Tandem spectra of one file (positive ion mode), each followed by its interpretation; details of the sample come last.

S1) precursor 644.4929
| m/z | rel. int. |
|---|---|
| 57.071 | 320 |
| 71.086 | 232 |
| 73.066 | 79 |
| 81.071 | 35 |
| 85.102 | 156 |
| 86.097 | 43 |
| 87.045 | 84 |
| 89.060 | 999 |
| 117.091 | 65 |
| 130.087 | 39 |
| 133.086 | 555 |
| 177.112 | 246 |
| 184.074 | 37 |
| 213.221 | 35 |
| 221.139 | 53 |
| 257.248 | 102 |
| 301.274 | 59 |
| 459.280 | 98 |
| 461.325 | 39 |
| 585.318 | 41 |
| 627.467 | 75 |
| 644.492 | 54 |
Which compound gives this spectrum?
Tentatively CCCCCCCCCCCCOCCOCCOCCOCCOCCOCCOCCOCCOCCOCCO or a related isomer (C32H66O11, [M+NH4]+). (p = 0.52). Elutes at 3.1 min.
Peaks: 644.492 C32H70NO11+ precursor; 257.248 C16H33O2+; 221.139 C10H21O5+; 177.112 C8H17O4+; 133.086 C6H13O3+; 117.091 C6H13O2+; 89.060 C4H9O2+; 87.045 C4H7O2+; 85.102 C6H13+; 73.066 C4H9O+; 71.086 C5H11+; 57.071 C4H9+
Ranked candidates for C32H66O11 [M+NH4]+: CCCCCCCCCCCCOCCOCCOCCOCCOCCOCCOCCOCCOCCOCCO: 0.52; something else: 0.48

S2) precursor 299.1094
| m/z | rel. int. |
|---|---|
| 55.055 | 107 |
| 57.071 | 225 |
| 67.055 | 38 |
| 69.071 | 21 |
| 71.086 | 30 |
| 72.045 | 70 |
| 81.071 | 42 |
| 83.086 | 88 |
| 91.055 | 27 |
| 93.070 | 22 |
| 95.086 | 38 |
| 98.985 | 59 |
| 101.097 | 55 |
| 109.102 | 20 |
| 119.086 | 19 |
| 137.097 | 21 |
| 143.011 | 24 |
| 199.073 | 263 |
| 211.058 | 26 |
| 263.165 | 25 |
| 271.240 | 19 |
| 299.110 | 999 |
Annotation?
Tentatively Triethyl citrate, CCOC(=O)CC(O)(CC(=O)OCC)C(=O)OCC or a related isomer (C12H20O7, [M+Na]+). (p = 0.66). Elutes at 2.6 min.
Peaks: 299.110 C12H20NaO7+ precursor; 211.058 C8H12NaO5+ (loss of C4H8O2); 137.097 C9H13O+ (loss of C3H7NaO6); 119.086 C9H11+ (loss of C3H9NaO7); 109.102 C8H13+ (loss of C4H7NaO7); 101.097 C6H13O+ (loss of C6H7NaO6); 95.086 C7H11+; 93.070 C7H9+; 91.055 C7H7+; 83.086 C6H11+; 81.071 C6H9+; 71.086 C5H11+; 69.071 C5H9+; 67.055 C5H7+; 57.071 C4H9+; 55.055 C4H7+
Ranked candidates for C12H20O7 [M+Na]+: Triethyl citrate, CCOC(=O)CC(O)(CC(=O)OCC)C(=O)OCC: 0.30; something else: 0.70

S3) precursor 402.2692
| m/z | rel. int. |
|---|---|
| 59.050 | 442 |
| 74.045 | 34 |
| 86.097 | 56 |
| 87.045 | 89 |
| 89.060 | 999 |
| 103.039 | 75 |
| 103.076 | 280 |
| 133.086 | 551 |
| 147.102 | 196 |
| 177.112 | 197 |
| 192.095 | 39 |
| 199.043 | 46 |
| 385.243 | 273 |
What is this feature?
Tentatively COCCOCCOCCOCCOCCOCCOCCOCCO (C17H36O9, [M+NH4]+). Likely class: Organooxygen compounds. (p = 0.70). Elutes at 2.3 min.
Peaks: 177.112 C8H17O4+; 147.102 C7H15O3+; 133.086 C6H13O3+; 103.076 C5H11O2+; 103.039 C4H7O3+; 89.060 C4H9O2+; 87.045 C4H7O2+; 59.050 C3H7O+
Ranked candidates for C17H36O9 [M+NH4]+: COCCOCCOCCOCCOCCOCCOCCOCCO: 0.70; something else: 0.30

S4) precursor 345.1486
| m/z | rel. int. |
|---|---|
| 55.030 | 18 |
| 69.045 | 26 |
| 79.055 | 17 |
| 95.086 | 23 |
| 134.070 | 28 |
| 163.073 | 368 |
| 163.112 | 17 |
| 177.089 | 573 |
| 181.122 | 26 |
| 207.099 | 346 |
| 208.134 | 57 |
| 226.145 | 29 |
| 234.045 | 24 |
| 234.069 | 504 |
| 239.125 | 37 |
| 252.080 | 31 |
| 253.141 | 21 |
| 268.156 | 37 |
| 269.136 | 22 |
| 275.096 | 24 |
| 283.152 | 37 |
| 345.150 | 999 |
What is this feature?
No formula scored well. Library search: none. Elutes at 2.6 min.

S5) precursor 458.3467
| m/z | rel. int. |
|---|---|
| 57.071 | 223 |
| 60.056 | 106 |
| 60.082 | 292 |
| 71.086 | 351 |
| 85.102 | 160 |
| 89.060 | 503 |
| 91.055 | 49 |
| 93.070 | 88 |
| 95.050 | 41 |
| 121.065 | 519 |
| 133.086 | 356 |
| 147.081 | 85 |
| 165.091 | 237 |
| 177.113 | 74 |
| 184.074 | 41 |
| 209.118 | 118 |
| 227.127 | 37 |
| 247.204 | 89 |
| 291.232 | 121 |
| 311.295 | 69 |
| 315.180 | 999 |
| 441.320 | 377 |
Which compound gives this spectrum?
Ion formula C25H48NO6+; adduct and structure open. (p = 1.00). Elutes at 3.1 min.
Peaks: 209.118 C12H17O3+; 165.091 C10H13O2+; 147.081 C10H11O+; 121.065 C8H9O+; 95.050 C6H7O+; 93.070 C7H9+; 91.055 C7H7+; 85.102 C6H13+; 71.086 C5H11+; 57.071 C4H9+

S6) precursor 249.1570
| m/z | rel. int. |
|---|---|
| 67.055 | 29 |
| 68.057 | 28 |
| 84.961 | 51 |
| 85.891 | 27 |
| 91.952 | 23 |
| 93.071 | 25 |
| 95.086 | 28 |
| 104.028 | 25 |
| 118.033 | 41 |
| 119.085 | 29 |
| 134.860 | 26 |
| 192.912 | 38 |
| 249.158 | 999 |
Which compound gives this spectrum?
Ion formula C12H22N2NaO2+; adduct and structure open. This ion alone may not settle the call. Elutes at 2.1 min.

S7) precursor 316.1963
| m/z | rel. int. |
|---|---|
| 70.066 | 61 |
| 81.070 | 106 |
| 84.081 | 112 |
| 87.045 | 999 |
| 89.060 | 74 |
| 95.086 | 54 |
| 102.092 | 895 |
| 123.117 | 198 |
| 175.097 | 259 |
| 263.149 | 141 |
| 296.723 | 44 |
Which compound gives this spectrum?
Low-mass fragments fit 123.117 C9H15+, 102.092 C5H12NO+, 95.086 C7H11+, 89.060 C4H9O2+, 87.045 C4H7O2+, 84.081 C5H10N+, 81.070 C6H9+, 70.066 C4H8N+. No formula scored well. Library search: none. Elutes at 2.1 min.

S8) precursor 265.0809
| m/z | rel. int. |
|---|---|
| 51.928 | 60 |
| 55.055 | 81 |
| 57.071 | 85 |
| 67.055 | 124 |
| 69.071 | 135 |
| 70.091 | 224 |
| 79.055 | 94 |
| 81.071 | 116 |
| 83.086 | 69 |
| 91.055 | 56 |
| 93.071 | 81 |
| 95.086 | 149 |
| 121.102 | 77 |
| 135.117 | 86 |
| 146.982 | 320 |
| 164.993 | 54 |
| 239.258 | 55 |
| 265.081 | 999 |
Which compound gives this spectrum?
Tentatively 2-butoxyethyl 2-hydroxyethyl hydrogen phosphate, CCCCOCCOP(=O)(O)OCCO (C8H19O6P, [M+Na]+). This ion alone may not settle the call. (p = 0.65). Elutes at 2.2 min.
Peaks: 265.081 C8H19NaO6P+ precursor; 164.993 C2H7NaO5P+ (loss of C6H12O); 146.982 C2H5NaO4P+ (loss of C6H14O2); 95.086 C7H11+ (loss of CH8NaO6P); 93.071 C7H9+ (loss of CH10NaO6P); 91.055 C7H7+ (loss of CH12NaO6P); 83.086 C6H11+ (loss of C2H8NaO6P); 81.071 C6H9+ (loss of C2H10NaO6P); 79.055 C6H7+ (loss of C2H12NaO6P); 69.071 C5H9+ (loss of C3H10NaO6P); 67.055 C5H7+ (loss of C3H12NaO6P); 57.071 C4H9+; 55.055 C4H7+

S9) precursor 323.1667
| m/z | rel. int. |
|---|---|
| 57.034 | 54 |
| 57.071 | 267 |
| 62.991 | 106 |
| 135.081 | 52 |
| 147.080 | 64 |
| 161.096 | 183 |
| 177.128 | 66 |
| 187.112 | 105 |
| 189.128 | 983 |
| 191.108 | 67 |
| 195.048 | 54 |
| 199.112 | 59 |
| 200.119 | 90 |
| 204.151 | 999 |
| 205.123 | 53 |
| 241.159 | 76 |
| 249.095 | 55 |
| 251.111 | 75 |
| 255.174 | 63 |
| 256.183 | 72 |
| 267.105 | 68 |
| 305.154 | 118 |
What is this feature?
Ranked ion formulas (unconfirmed): C18H27O3S+ (score 0.58, explains 84%). Under C18H27O3S+: fragments: 267.105 C14H19O3S+, 251.111 C14H19O2S+, 249.095 C14H17O2S+, 241.159 C17H21O+, 205.123 C13H17O2+, 199.112 C14H15O+, 195.048 C10H11O2S+, 191.108 C12H15O2+, 189.128 C13H17O+, 187.112 C13H15O+, 177.128 C12H17O+, 161.096 C11H13O+, 147.080 C10H11O+, 135.081 C9H11O+, 62.991 CH3OS+, 57.071 C4H9+, 57.034 C3H5O+. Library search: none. Elutes at 2.6 min.

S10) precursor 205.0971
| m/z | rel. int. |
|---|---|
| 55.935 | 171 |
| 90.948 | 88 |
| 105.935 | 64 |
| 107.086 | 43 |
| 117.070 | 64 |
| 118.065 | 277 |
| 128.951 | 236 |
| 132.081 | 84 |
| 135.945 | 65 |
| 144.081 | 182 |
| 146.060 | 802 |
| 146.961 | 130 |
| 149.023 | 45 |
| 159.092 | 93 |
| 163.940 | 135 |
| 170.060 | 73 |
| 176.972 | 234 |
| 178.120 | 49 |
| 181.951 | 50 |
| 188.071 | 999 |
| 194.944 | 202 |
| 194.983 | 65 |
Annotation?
Tentatively Tryptophan, NC(Cc1c[nH]c2ccccc12)C(=O)O (C11H12N2O2, [M+H]+). This scan alone may not settle the call. (p = 0.53). Elutes at 1.3 min.
Peaks: 188.071 C11H10NO2+ (loss of NH3); 170.060 C11H8NO+ (loss of H2O + NH3); 159.092 C10H11N2+ (loss of CH2O2); 146.060 C9H8NO+ (loss of C2H5NO); 144.081 C10H10N+ (loss of CH3NO2); 132.081 C9H10N+ (loss of C2H3NO2); 118.065 C8H8N+ (loss of C3H5NO2); 117.070 C9H9+ (loss of C2H4N2O2); 107.086 C8H11+ (loss of C3H2N2O2)
Ranked candidates for C11H12N2O2 [M+H]+: Tryptophan, NC(Cc1c[nH]c2ccccc12)C(=O)O: 0.53; something else: 0.47

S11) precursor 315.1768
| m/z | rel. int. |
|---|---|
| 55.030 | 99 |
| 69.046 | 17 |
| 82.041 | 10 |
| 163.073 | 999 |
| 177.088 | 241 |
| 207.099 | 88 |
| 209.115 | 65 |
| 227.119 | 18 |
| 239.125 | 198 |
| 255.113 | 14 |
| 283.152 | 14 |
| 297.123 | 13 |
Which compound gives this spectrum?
Tentative composition C12H23N6O4+. This ion alone may not settle the call. (p = 0.61). Elutes at 2.5 min.
Peaks: 239.125 C9H15N6O2+ (loss of C3H8O2); 209.115 C8H13N6O+ (loss of C4H10O3); 177.088 C6H13N2O4+ (loss of C6H10N4); 55.030 C2H3N2+

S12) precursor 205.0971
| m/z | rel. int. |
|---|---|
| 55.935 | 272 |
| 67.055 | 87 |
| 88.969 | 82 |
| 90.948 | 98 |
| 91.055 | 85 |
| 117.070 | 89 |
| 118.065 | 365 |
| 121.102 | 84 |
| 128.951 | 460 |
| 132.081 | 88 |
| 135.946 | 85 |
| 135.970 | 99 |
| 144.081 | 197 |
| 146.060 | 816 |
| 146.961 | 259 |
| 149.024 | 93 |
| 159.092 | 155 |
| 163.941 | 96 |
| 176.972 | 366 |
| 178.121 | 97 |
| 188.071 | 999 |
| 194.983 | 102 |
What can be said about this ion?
[M+H]+ of C11H12N2O2, probably Tryptophan, NC(Cc1c[nH]c2ccccc12)C(=O)O. Likely class: Indoles and derivatives. (p = 0.79). Elutes at 0.6 min.
Peaks: 188.071 C11H10NO2+ (loss of NH3); 159.092 C10H11N2+ tryptophan immonium; 146.060 C9H8NO+ (loss of C2H5NO); 144.081 C10H10N+ (loss of CH3NO2); 132.081 C9H10N+ (*Cc1c[nH]c2ccccc12); 121.102 C9H13+ (loss of C2N2O2); 118.065 C8H8N+ (*c1c[nH]c2ccccc12); 117.070 C9H9+ (loss of C2H4N2O2); 91.055 C7H7+ (loss of C4H6N2O2); 67.055 C5H7+ (loss of C6H6N2O2)
Ranked candidates for C11H12N2O2 [M+H]+: Tryptophan, NC(Cc1c[nH]c2ccccc12)C(=O)O: 0.79; something else: 0.21

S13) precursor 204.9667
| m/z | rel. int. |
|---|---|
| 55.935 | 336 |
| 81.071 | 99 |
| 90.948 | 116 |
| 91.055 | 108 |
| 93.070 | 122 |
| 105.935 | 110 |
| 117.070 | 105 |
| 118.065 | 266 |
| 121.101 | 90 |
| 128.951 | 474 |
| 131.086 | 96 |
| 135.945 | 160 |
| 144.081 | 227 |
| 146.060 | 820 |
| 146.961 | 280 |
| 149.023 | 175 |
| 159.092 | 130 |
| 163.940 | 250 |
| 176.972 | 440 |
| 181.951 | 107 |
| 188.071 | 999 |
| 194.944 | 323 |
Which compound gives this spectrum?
Likely inorganic or metal-containing ion. (p = 0.80). Elutes at 1.4 min.

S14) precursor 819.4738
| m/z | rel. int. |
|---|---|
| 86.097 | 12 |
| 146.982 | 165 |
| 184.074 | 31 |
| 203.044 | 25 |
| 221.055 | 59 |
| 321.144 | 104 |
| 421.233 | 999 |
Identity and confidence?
Ion formula C36H78NaO14P2+; adduct and structure open. Elutes at 3.1 min.

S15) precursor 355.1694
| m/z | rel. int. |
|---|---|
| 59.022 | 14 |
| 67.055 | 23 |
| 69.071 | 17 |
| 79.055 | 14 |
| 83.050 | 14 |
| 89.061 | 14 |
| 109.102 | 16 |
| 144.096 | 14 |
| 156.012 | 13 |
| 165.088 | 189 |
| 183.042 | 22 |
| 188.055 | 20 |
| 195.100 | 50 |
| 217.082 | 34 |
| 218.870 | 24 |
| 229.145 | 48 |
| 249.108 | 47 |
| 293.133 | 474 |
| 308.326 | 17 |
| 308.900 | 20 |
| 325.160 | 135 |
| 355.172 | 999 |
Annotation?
Tentative composition C12H24N6NaO5+. Elutes at 2.4 min.

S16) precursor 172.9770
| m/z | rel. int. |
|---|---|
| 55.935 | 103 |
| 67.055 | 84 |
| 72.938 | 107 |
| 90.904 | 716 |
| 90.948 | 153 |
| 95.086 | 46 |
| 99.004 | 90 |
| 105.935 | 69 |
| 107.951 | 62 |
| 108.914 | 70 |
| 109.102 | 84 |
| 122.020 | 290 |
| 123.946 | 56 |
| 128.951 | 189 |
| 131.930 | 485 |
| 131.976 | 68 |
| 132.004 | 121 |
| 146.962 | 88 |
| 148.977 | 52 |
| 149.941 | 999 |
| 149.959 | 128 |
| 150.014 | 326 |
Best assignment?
Likely inorganic or metal-containing ion. (p = 0.80). Elutes at 0.8 min.

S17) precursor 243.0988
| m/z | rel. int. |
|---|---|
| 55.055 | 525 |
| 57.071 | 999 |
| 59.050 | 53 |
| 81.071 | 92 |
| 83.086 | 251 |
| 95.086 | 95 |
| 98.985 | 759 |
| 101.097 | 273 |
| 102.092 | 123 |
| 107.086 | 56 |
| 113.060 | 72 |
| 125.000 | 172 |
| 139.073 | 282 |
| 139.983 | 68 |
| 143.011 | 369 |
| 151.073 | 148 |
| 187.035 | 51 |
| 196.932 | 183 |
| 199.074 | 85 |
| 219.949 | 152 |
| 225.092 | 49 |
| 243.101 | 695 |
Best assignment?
Tentatively 2-butoxyethyl 2-hydroxyethyl hydrogen phosphate, CCCCOCCOP(=O)(O)OCCO (C8H19O6P, [M+H]+). (p = 0.68). Elutes at 2.1 min.
Peaks: 243.101 C8H20O6P+ precursor; 199.074 C6H16O5P+ (loss of C2H4O); 143.011 C2H8O5P+ (loss of C6H12O); 125.000 C2H6O4P+ (loss of C6H14O2); 113.060 C6H9O2+ (loss of C2H11O4P); 107.086 C8H11+ (loss of H9O6P); 101.097 C6H13O+ (loss of C2H7O5P); 98.985 H4O4P+ (loss of C8H16O2); 95.086 C7H11+ (loss of CH9O6P); 83.086 C6H11+ (loss of C2H9O6P); 81.071 C6H9+ (loss of C2H11O6P); 59.050 C3H7O+ (loss of C5H13O5P); 57.071 C4H9+ (loss of C4H11O6P); 55.055 C4H7+ (loss of C4H13O6P)
Ranked candidates for C8H19O6P [M+H]+: 2-butoxyethyl 2-hydroxyethyl hydrogen phosphate, CCCCOCCOP(=O)(O)OCCO: 0.68; 2-(2-butoxyethoxy)ethyl dihydrogen phosphate, CCCCOCCOCCOP(=O)(O)O: 0.05; something else: 0.27

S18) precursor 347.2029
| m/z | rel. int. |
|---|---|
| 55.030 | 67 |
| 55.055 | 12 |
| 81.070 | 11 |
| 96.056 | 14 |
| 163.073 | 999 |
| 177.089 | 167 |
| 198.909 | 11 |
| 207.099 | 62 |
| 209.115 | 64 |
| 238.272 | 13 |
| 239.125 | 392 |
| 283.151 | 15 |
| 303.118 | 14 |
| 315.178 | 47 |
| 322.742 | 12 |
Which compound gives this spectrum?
Tentatively COCNc1nc(N(COC)COC)nc(N(COC)COC)n1 (C13H26N6O5, [M+H]+). (p = 0.69). Elutes at 2.5 min.
Peaks: 315.178 C12H23N6O4+ (loss of CH4O); 209.115 C7H17N2O5+ (loss of C6H10N4); 207.099 C7H15N2O5+ (loss of C6H12N4); 55.030 C2H3N2+
Ranked candidates for C13H26N6O5 [M+H]+: COCNc1nc(N(COC)COC)nc(N(COC)COC)n1: 0.69; something else: 0.31

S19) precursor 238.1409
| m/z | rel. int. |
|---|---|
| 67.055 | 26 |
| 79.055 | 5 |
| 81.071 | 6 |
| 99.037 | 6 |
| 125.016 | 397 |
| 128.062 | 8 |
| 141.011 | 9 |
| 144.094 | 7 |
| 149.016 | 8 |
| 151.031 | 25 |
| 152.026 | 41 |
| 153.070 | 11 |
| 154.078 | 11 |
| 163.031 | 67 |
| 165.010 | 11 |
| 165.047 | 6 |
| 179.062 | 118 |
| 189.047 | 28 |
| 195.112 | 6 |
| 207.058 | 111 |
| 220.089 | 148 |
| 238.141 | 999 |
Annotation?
Ion formula C11H21NNaO3+; adduct and structure open. This ion alone may not settle the call. Elutes at 2.5 min.

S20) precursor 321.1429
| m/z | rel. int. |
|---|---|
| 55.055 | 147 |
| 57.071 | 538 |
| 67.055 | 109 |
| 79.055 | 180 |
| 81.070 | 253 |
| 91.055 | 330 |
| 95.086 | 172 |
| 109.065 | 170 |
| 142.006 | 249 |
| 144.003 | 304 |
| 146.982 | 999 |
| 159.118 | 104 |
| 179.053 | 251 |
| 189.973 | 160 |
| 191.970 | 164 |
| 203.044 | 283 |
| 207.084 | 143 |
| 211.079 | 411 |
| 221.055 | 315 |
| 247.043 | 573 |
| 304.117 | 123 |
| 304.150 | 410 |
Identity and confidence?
Mass differences fit NH3 to 304.117. Low-mass fragments fit 109.065 C7H9O+, 95.086 C7H11+, 91.055 C7H7+, 81.070 C6H9+, 57.071 C4H9+. No formula scored well. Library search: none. Elutes at 2.6 min.

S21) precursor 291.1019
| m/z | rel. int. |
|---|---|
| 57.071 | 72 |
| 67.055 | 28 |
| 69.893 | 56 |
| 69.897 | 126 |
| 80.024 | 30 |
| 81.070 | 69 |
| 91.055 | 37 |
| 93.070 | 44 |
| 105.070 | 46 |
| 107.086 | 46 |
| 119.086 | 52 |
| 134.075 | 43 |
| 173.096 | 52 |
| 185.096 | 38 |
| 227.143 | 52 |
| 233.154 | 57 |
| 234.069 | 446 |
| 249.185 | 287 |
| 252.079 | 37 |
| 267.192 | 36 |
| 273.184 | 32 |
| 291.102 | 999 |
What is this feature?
Low-mass fragments fit 119.086 C9H11+, 107.086 C8H11+, 105.070 C8H9+, 93.070 C7H9+, 91.055 C7H7+, 81.070 C6H9+, 67.055 C5H7+, 57.071 C4H9+. No formula scored well. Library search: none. Elutes at 2.6 min.

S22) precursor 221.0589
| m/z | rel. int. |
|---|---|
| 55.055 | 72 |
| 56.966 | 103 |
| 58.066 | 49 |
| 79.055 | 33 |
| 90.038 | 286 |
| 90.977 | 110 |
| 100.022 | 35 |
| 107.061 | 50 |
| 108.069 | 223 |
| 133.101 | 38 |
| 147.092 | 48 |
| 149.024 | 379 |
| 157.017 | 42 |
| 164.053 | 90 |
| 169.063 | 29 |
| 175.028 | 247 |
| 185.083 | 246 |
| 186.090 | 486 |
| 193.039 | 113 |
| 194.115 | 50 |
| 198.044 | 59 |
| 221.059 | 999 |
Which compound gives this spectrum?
Ion formula C10H10ClN4+; adduct and structure open. This scan alone may not settle the call. Elutes at 2.4 min.

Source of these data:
Species: Mus musculus
MS platform: Q Exactive Plus
Method: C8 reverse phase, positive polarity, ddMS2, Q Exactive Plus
Health: influenza
Material: lung tissue
Extract: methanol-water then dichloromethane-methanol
Latitude and longitude as deposited: 35.19 N, 97.44 W
Treatment: influenza A virus infection
Dataset: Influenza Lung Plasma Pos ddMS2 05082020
